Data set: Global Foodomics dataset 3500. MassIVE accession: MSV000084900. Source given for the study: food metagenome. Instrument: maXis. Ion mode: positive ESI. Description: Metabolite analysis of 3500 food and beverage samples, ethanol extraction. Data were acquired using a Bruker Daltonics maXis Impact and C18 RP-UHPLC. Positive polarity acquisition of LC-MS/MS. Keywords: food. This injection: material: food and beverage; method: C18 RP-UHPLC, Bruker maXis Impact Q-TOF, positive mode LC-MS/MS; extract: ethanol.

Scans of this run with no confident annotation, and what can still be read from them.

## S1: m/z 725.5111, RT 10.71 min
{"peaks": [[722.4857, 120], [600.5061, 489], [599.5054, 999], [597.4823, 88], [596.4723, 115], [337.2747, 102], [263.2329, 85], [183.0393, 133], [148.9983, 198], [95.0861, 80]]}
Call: C41H74O8P+; most likely C41H73O8P as [M+H]+. No structure assigned. Confidence 0.94.
Fragment ions: 337.2747 = C21H37O3+ | 263.2329 = C18H31O+ | 183.0393 = C5H12O5P+ | 148.9983 = C4H6O4P+ | 95.0861 = C7H11+
Structure candidates for C41H73O8P [M+H]+, most likely first: CCCCCC=CCC=CCCCCCCCC(=O)OCC(COP(=O)(O)OCC)OC(=O)CCCCCCCC=CCC=CCCCCC: 30% | CCC=CCC=CCC=CCCCCCCCCCC(=O)OC(COC(=O)CCCCCCCC=CCCCCCC)COP(=O)(O)OCC: 9% | not listed: 61%

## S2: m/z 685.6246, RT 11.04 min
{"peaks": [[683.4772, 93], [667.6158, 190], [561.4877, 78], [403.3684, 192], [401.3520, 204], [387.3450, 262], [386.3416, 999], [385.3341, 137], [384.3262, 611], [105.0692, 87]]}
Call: Tentative composition C44H81N2O3+. Confidence 0.59.
Fragment ions: 667.6158 = C44H79N2O2+ (H2O lost) | 403.3684 = C26H47N2O+ | 401.3520 = C26H45N2O+ | 386.3416 = C26H44NO+ | 384.3262 = C26H42NO+ | 105.0692 = C8H9+
Structure candidates for C44H80N2O3 [M+H]+, most likely first: CCCCCCCCCCCCCCCCCC(=O)NCc1cccc(CNC(=O)CCCCCCCCCCC(O)CCCCCC)c1: 26% | not listed: 74%

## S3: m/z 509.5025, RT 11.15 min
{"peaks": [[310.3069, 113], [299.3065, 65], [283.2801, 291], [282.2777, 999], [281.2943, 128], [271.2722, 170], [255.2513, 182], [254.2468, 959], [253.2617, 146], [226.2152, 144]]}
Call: Tentatively N-[2-(tetradecanoylamino)ethyl]hexadecanamide, CCCCCCCCCCCCCCCC(=O)NCCNC(=O)CCCCCCCCCCCCC or a related isomer (C32H64N2O2, [M+H]+). Class: Fatty Acyls. Confidence 0.50.
Fragment ions: 310.3069 = C20H40NO+ (C12H25NO lost) | 299.3065 = C18H39N2O+ | 282.2777 = C18H36NO+ | 281.2943 = C18H37N2+ | 271.2722 = C16H35N2O+ | 254.2468 = C16H32NO+ | 253.2617 = C16H33N2+ | 226.2152 = C14H28NO+
Structure candidates for C32H64N2O2 [M+H]+, most likely first: N-[2-(tetradecanoylamino)ethyl]hexadecanamide, CCCCCCCCCCCCCCCC(=O)NCCNC(=O)CCCCCCCCCCCCC: 50% | not listed: 50%

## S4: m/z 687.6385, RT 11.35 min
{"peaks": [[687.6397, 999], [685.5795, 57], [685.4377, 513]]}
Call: The ion is C42H84N2NaO3+. This ion alone may not settle the call.

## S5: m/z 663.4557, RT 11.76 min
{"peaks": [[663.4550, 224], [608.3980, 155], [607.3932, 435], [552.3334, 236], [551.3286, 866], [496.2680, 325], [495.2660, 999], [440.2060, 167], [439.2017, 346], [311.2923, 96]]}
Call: Tentative composition C42H64O4P+. This scan alone may not settle the call. Confidence 0.72.
Fragment ions: 663.4550 = C42H64O4P+ (precursor) | 607.3932 = C38H56O4P+ (C4H8 lost) | 551.3286 = C34H48O4P+ (C8H16 lost) | 495.2660 = C30H40O4P+ (C12H24 lost) | 439.2017 = C26H32O4P+
Structure candidates for C42H63O4P [M+H]+, most likely first: Tris(2,4-di-tert-butylphenyl)phosphate, CC(C)(C)c1ccc(OP(=O)(Oc2ccc(C(C)(C)C)cc2C(C)(C)C)Oc2ccc(C(C)(C)C)cc2C(C)(C)C)c(C(C)(C)C)c1: 29% | tris(3,5-ditert-butylphenyl) phosphate, CC(C)(C)c1cc(OP(=O)(Oc2cc(C(C)(C)C)cc(C(C)(C)C)c2)Oc2cc(C(C)(C)C)cc(C(C)(C)C)c2)cc(C(C)(C)C)c1: 7% | tris(3,4-ditert-butylphenyl) phosphate, CC(C)(C)c1ccc(OP(=O)(Oc2ccc(C(C)(C)C)c(C(C)(C)C)c2)Oc2ccc(C(C)(C)C)c(C(C)(C)C)c2)cc1C(C)(C)C: 5% | tris(2,5-ditert-butylphenyl) phosphate, CC(C)(C)c1ccc(C(C)(C)C)c(OP(=O)(Oc2cc(C(C)(C)C)ccc2C(C)(C)C)Oc2cc(C(C)(C)C)ccc2C(C)(C)C)c1: 3% | not listed: 56%

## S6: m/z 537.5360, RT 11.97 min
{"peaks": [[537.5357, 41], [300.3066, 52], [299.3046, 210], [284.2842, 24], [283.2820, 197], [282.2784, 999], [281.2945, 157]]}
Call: Tentatively N-[2-(hexadecanoylamino)ethyl]hexadecanamide, CCCCCCCCCCCCCCCC(=O)NCCNC(=O)CCCCCCCCCCCCCCC or a related isomer (C34H68N2O2, [M+H]+). Class: Fatty Acyls. Confidence 0.68.
Fragment ions: 537.5357 = C34H69N2O2+ (precursor) | 299.3046 = C18H39N2O+ | 282.2784 = C18H36NO+ | 281.2945 = C18H37N2+
Structure candidates for C34H68N2O2 [M+H]+, most likely first: N-[2-(hexadecanoylamino)ethyl]hexadecanamide, CCCCCCCCCCCCCCCC(=O)NCCNC(=O)CCCCCCCCCCCCCCC: 68% | not listed: 32%

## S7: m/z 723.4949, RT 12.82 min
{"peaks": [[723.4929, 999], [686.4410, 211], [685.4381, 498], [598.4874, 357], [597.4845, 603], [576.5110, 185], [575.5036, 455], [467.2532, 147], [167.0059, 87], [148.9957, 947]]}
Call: Tentatively CCCCCC=CCC=CCCCCCCCC(=O)OCC(COP(=O)(O)OCC)OC(=O)CCCCCCCCCCCCCCC or a related isomer (C39H73O8P, [M+Na]+). Class: Glycerophospholipids. Confidence 0.53.
Fragment ions: 723.4929 = C39H73NaO8P+ (precursor) | 575.5036 = C37H67O4+ (C2H6NaO4P lost) | 167.0059 = C2H9NaO5P+ | 148.9957 = C2H7NaO4P+
Structure candidates for C39H73O8P [M+Na]+, most likely first: 1-palmitoyl-2-linoleoyl-glycero-3-phosphoethanol, CCCCCC=CCC=CCCCCCCCC(=O)OC(COC(=O)CCCCCCCCCCCCCCC)COP(=O)(O)OCC: 30% | CCCCCC=CCC=CCCCCCCCC(=O)OCC(COP(=O)(O)OCC)OC(=O)CCCCCCCCCCCCCCC: 20% | CCCCCC=CCC=CCCCCCCCC(=O)OC(COC(=O)C(C)CCCCCCCCCCCCC)COP(=O)(O)OCC: 4% | not listed: 46%

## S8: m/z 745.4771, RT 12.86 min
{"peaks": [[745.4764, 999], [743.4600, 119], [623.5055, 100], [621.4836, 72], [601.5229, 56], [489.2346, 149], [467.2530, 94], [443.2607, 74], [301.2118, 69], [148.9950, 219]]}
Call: C41H71NaO8P+; most likely C41H71O8P as [M+Na]+. No structure assigned. Class: Glycerophospholipids. This scan alone may not settle the call. Confidence 0.84.
Fragment ions: 745.4764 = C41H71NaO8P+ (precursor) | 621.4836 = C39H66NaO4+ (C2H5O4P lost) | 489.2346 = C25H39NaO6P+ | 148.9950 = C2H7NaO4P+
Structure candidates for C41H71O8P [M+Na]+, most likely first: CCC=CCC=CCC=CCCCCCCCC(=O)OC(COC(=O)CCCCCCCC=CCC=CCCCCC)COP(=O)(O)OCC: 30% | not listed: 70%

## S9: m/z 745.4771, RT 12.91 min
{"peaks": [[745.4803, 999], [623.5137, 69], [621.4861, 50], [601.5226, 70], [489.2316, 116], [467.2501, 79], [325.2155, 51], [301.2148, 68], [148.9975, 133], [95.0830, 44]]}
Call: C41H71NaO8P+; most likely C41H71O8P as [M+Na]+. No structure assigned. Class: Glycerophospholipids. This scan alone may not settle the call. Confidence 0.85.
Fragment ions: 745.4803 = C41H71NaO8P+ (precursor) | 621.4861 = C39H66NaO4+ (C2H5O4P lost) | 489.2316 = C25H39NaO6P+ | 325.2155 = C22H29O2+
Structure candidates for C41H71O8P [M+Na]+, most likely first: CCC=CCC=CCC=CCCCCCCCC(=O)OC(COC(=O)CCCCCCCC=CCC=CCCCCC)COP(=O)(O)OCC: 30% | not listed: 70%

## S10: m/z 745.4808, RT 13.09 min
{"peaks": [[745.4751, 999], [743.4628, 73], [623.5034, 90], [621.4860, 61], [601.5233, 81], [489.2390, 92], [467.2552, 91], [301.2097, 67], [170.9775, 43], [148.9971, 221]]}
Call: C41H71NaO8P+; most likely C41H71O8P as [M+Na]+. No structure assigned. Class: Glycerophospholipids. This scan alone may not settle the call. Confidence 0.79.
Fragment ions: 745.4751 = C41H71NaO8P+ (precursor) | 621.4860 = C39H66NaO4+ (C2H5O4P lost) | 301.2097 = C18H30NaO2+
Structure candidates for C41H71O8P [M+Na]+, most likely first: CCC=CCC=CCC=CCCCCCCCC(=O)OC(COC(=O)CCCCCCCC=CCC=CCCCCC)COP(=O)(O)OCC: 30% | not listed: 70%
